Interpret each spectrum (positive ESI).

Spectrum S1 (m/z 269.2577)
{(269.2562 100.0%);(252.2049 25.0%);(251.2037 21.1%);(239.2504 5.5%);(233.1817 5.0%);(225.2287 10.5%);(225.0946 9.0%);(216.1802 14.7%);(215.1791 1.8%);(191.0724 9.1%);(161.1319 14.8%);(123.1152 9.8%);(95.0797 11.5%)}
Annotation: Tentative composition C16H33N2O+. This scan alone may not settle the call. Retention time: 4.6 min.

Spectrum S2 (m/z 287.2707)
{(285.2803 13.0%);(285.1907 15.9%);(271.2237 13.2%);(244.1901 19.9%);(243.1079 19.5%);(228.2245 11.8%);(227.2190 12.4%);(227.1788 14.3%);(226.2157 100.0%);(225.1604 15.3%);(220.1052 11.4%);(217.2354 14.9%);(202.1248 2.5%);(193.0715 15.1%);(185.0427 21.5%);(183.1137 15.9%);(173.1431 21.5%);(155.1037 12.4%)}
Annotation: Tentative composition C16H35N2O2+. This scan alone may not settle the call. Some main peaks are unassigned, so the spectrum may be mixed. Retention time: 4.6 min.

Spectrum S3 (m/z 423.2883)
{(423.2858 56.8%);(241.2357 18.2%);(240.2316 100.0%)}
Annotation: Likely CCCCCCCCCCCC(=O)NCCC[N+](C)(C)CC(O)CS(=O)(=O)[O-] or a close isomer (C20H42N2O5S, [M+H]+). Confidence 0.78. Retention time: 4.6 min.
Assigned peaks: 240.2316 C15H30NO+ | 423.2858 C20H43N2O5S+ (precursor)
Possible structures for C20H42N2O5S [M+H]+ (probability): CCCCCCCCCCCC(=O)NCCC[N+](C)(C)CC(O)CS(=O)(=O)[O-] (0.78) | none of these (0.22)

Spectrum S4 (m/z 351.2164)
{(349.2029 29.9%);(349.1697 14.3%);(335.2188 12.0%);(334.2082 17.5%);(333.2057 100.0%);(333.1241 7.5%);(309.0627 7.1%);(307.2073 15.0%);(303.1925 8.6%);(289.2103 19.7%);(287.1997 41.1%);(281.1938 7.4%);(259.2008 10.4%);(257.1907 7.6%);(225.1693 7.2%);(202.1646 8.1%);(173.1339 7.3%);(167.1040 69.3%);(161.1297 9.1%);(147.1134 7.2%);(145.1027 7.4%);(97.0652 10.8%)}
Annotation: Ion C20H31O5+, likely [M+H]+ of C20H30O5; structure open. Retention time: 4.7 min.

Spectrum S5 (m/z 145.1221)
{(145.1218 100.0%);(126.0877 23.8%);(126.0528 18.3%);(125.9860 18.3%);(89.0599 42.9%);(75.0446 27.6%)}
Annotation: Ion C8H17O2+, likely [M+H]+ of C8H16O2; structure open. Confidence 0.86. Retention time: 4.6 min.
Assigned peaks: 75.0446 C3H7O2+ | 145.1218 C8H17O2+ (precursor)
Possible structures for C8H16O2 [M+H]+ (probability): octanoate, CCCCCCCC(=O)O (0.41) | Isobutyl isobutyrate, CC(C)COC(=O)C(C)C (0.08) | pentyl propanoate, CCCCCOC(=O)CC (0.06) | none of these (0.45)

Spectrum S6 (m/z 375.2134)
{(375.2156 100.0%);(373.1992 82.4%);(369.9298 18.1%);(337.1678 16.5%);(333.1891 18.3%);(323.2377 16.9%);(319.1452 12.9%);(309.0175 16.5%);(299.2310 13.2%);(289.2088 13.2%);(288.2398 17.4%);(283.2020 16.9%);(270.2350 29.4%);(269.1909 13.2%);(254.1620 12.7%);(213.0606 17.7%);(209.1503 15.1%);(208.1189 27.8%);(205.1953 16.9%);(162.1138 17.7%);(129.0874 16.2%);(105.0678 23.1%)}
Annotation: The ion is C20H32NaO5+. This ion alone may not settle the call. Retention time: 4.6 min.

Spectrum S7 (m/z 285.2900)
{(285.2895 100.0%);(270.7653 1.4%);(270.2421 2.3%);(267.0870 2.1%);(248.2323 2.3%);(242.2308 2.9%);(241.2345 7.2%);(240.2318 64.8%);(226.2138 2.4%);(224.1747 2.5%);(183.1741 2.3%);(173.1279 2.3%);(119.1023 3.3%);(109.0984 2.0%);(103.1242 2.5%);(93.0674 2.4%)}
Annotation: Tentative composition C17H37N2O+. Confidence 0.64. Retention time: 4.7 min.
Assigned peaks: 240.2318 C15H30NO+ | 285.2895 C17H37N2O+ (precursor)
Possible structures for C17H36N2O [M+H]+ (probability): N-[2-(dimethylamino)ethyl]tridecanamide, CCCCCCCCCCCCC(=O)NCCN(C)C (0.17) | N-[3-(Dimethylamino)propyl]dodecanamide, CCCCCCCCCCCC(=O)NCCCN(C)C (0.09) | N-[3-(ethylamino)propyl]dodecanamide, CCCCCCCCCCCC(=O)NCCCNCC (0.05) | none of these (0.69)

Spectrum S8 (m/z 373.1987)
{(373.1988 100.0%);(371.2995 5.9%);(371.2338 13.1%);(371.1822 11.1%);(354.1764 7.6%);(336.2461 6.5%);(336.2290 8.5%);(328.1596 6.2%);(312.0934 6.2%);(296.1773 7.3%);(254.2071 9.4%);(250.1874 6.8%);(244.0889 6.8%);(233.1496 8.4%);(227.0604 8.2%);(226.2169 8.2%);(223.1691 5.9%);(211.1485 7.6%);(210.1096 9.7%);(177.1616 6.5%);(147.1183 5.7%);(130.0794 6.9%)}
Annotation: The ion is C20H30NaO5+. This ion alone may not settle the call. Retention time: 4.6 min.

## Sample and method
Species: Homo sapiens
Instrument: maXis
Preparation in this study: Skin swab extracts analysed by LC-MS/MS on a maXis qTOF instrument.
Material: skin swab extract
Data set: skin swabs
Repository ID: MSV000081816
